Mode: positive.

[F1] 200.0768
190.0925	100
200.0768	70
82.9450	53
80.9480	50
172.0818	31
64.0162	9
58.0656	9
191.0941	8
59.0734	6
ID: Neutral losses: CO to 172.0818. It comes off at 17 s.

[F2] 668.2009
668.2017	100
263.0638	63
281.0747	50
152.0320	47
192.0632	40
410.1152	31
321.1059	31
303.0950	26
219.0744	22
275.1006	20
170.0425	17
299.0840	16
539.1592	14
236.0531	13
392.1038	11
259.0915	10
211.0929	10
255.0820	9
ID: C25H35N5NaO15+; most likely C25H35N5O15 as [M+Na]+. No structure assigned. Class: Carboxylic acids and derivatives. This ion alone may not settle the call. (p = 0.89). It comes off at 23 s.
Peak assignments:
  668.2017 C25H35N5NaO15+ (precursor)
  539.1592 C20H28N4NaO12+
  281.0747 C10H14N2NaO6+
  275.1006 C12H16N2NaO4+
  236.0531 C9H11NNaO5+
  219.0744 C9H12N2NaO3+
  211.0929 C6H15N2O6+
  192.0632 C8H11NNaO3+
  170.0425 C5H9NNaO4+
  152.0320 C5H7NNaO3+

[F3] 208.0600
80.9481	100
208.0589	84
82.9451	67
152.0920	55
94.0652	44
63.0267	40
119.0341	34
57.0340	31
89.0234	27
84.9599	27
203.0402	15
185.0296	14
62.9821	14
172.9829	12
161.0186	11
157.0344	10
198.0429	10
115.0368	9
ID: By mass alone: 94.0652 C6H8N+, 89.0234 C3H5O3+, 57.0340 C3H5O+. It comes off at 19 s.

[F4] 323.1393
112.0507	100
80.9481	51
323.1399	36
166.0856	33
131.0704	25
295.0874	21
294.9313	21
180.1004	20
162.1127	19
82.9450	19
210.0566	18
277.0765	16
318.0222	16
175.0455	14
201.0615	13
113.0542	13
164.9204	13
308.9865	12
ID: By mass alone: 162.1127 C7H16NO3+, 131.0704 C6H11O3+. It comes off at 20 s.

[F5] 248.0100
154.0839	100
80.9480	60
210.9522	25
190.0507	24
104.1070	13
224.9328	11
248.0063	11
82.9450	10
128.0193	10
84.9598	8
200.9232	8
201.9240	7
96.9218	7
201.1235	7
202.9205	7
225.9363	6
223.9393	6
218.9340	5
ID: Not annotated. It comes off at 18 s.

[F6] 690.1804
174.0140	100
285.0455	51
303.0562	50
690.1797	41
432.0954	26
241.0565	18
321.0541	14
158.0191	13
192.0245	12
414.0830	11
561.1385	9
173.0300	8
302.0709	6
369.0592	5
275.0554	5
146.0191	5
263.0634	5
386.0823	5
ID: Ion formula probably C22H38N5O16P2+. This ion alone may not settle the call. (p = 0.65). It comes off at 25 s.
Peak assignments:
  690.1797 C22H38N5O16P2+ (precursor)
  192.0245 C4H6N3O6+
  174.0140 C4H4N3O5+
  158.0191 C4H4N3O4+
  146.0191 C3H4N3O4+

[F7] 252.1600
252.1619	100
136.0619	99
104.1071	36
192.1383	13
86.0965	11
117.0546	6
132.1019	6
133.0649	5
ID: Neutral losses: C2H4O2 to 192.1383. By mass alone: 117.0546 C5H9O3+, 104.1071 C5H14NO+, 86.0965 C5H12N+. It comes off at 29 s.

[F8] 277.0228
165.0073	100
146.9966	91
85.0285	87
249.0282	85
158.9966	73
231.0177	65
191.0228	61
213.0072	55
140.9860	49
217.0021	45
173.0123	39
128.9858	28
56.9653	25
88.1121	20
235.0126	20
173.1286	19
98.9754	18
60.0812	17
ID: Likely metal adduct ion. (p = 0.65). It comes off at 29 s.

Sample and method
Source given for the study: environmental samples
Instrument: Q Exactive
Preparation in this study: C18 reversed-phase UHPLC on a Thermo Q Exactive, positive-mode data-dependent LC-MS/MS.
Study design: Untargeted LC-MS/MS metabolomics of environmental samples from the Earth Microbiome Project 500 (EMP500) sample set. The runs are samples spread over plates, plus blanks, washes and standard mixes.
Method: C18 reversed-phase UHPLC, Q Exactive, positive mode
Project: EMP 500 Metabolomics
Accession: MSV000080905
